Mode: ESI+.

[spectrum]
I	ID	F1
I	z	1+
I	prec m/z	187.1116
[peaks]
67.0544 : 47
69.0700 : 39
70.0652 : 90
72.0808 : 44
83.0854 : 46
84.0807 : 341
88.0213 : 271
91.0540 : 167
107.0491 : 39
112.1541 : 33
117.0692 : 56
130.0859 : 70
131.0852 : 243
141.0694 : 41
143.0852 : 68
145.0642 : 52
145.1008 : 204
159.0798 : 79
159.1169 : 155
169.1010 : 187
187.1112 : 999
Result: Losses from the precursor: H2O to 169.1010, CO to 159.1169, C2H4 to 159.0798, C2H2O to 145.1008. Low-mass fragments fit 169.1010 C13H13+, 159.1169 C12H15+, 145.1008 C11H13+, 143.0852 C11H11+, 141.0694 C11H9+, 131.0852 C10H11+, 117.0692 C9H9+, 107.0491 C7H7O+, 91.0540 C7H7+, 69.0700 C5H9+, 67.0544 C5H7+. Commonly read as 91.0540 (benzyl or tropylium), though other structures fit. Retention time: 3.0 min.

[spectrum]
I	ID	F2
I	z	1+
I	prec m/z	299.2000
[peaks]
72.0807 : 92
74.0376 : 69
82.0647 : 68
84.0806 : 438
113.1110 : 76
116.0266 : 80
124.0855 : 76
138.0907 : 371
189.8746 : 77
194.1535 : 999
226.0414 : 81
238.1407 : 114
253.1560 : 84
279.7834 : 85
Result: Low-mass fragments fit 84.0806 C5H10N+, 82.0647 C5H8N+, 72.0807 C4H10N+. Commonly read as 84.0806 (lysine or pipecolate immonium), though other structures fit. Retention time: 2.2 min.

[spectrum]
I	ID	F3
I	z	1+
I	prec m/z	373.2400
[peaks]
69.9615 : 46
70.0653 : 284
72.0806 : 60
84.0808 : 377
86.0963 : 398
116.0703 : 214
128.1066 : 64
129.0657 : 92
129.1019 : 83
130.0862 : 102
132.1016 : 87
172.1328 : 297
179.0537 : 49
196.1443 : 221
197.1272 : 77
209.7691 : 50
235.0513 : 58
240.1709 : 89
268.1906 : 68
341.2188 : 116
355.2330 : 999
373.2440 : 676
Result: Low-mass fragments fit 132.1016 C6H14NO2+, 130.0862 C6H12NO2+, 129.1019 C6H13N2O+, 129.0657 C5H9N2O2+, 128.1066 C7H14NO+, 116.0703 C5H10NO2+, 86.0963 C5H12N+, 84.0808 C5H10N+, 72.0806 C4H10N+, 70.0653 C4H8N+. Commonly read as 86.0963 (leucine or isoleucine immonium), 84.0808 (lysine or pipecolate immonium), 70.0653 (proline immonium), though other structures fit. Retention time: 2.6 min.

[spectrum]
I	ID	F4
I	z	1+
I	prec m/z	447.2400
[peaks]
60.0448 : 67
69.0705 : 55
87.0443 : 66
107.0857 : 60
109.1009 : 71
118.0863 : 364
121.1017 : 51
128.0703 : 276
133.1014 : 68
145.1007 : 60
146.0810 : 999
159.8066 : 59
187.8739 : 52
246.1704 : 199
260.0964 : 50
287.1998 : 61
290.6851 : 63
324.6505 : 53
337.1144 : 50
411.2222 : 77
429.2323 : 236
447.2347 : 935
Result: Low-mass fragments fit 146.0810 C6H12NO3+, 145.1007 C11H13+, 133.1014 C10H13+, 128.0703 C6H10NO2+, 121.1017 C9H13+, 118.0863 C5H12NO2+, 109.1009 C8H13+, 107.0857 C8H11+, 87.0443 C4H7O2+, 60.0448 C2H6NO+. Retention time: 4.5 min.

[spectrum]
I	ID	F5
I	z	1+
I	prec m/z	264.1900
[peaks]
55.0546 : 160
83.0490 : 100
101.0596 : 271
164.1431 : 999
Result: Low-mass fragments fit 101.0596 C5H9O2+, 55.0546 C4H7+. Retention time: 3.6 min.

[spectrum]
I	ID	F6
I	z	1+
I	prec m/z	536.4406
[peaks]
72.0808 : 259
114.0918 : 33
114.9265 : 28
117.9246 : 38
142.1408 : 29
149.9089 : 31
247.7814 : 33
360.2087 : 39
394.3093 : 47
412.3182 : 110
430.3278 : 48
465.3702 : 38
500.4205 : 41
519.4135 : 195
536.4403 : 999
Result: Ion C31H58N3O4+, likely [M+H]+ of C31H57N3O4; structure open. Likely class: Steroids and steroid derivatives. Retention time: 3.7 min.
Fragment ions: 72.0808 C4H10N+; 114.0918 C6H12NO+; 500.4205 C31H54N3O2+ loss of 2 H2O; 519.4135 C31H55N2O4+ loss of NH3; 536.4403 precursor
Chance of each structure for C31H57N3O4 [M+H]+: CC(CCC(=O)NCCCNCCCCN)C1CCC2C3C(O)C(O)C4CC(O)CCC4(C)C3CCC12C (in silico): 10%; CC(CCC(=O)NCCCNCCCCN)C1C(O)CC2C3C(O)CC4CC(O)CCC4(C)C3CCC21C (in silico): 5%; none of these: 85%

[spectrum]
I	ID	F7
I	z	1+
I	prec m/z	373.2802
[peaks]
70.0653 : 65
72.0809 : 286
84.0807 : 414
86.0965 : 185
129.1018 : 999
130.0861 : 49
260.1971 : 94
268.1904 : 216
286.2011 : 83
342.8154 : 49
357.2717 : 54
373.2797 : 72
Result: [M+H]+ of C18H36N4O4; a weak lead is Lys-Ile-Leu, CCC(C)C(NC(=O)C(N)CCCCN)C(=O)NC(CC(C)C)C(=O)O or something close to it. Likely class: Polypeptides. Retention time: 2.3 min.
Fragment ions: 70.0653 C4H8N+; 72.0809 C4H10N+; 84.0807 C5H10N+; 86.0965 C5H12N+; 129.1018 C6H13N2O+; 130.0861 C6H12NO2+; 260.1971 C12H26N3O3+; 268.1904 C15H26NO3+; 286.2011 C15H28NO4+ loss of C3H9N3; 373.2797 precursor

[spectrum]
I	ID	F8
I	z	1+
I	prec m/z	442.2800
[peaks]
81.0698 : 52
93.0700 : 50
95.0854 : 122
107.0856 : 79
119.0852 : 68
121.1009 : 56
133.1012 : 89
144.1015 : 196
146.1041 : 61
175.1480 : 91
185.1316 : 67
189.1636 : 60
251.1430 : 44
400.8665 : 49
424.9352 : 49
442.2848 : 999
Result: Low-mass fragments fit 144.1015 C7H14NO2+, 133.1012 C10H13+, 121.1009 C9H13+, 119.0852 C9H11+, 107.0856 C8H11+, 95.0854 C7H11+, 93.0700 C7H9+, 81.0698 C6H9+. Retention time: 5.0 min.

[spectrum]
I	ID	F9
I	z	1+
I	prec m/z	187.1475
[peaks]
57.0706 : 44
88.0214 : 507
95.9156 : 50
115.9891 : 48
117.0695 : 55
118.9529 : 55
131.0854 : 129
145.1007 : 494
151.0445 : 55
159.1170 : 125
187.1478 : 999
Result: Ion formula C14H19+; adduct and structure open. A better scan would help confirm this. Retention time: 6.4 min.
Fragment ions: 57.0706 C4H9+; 117.0695 C9H9+ loss of C5H10; 131.0854 C10H11+ loss of C4H8; 145.1007 C11H13+ loss of C3H6; 159.1170 C12H15+ loss of C2H4; 187.1478 precursor

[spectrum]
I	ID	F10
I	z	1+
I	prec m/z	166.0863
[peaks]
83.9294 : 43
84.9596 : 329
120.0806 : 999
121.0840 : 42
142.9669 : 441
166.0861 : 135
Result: [M+H]+ of C9H11NO2; a weak lead is Phenylalanine, NC(Cc1ccccc1)C(=O)O or something close to it. Likely class: Carboxylic acids and derivatives. Retention time: 1.0 min.
Fragment ions: 120.0806 C8H10N+ loss of CH2O2; 166.0861 precursor
Chance of each structure for C9H11NO2 [M+H]+: Phenylalanine, NC(Cc1ccccc1)C(=O)O: 42%; none of these: 58%

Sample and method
Organism or sample type: Mus musculus
Acquired on: Q Exactive
This injection: material: stool; extract: methanol-water (1:1); latitude and longitude as deposited: 42.06 N, 87.67 W; method: C18 reverse phase, positive mode, Q Exactive; strain: C57BL/6N; time: post stress; treatment: BBS (control); sleep: ad libitum
Title: ONR Primary - Stool
Tags: sleep, GNPS, ONR, Stool, Metabolomics
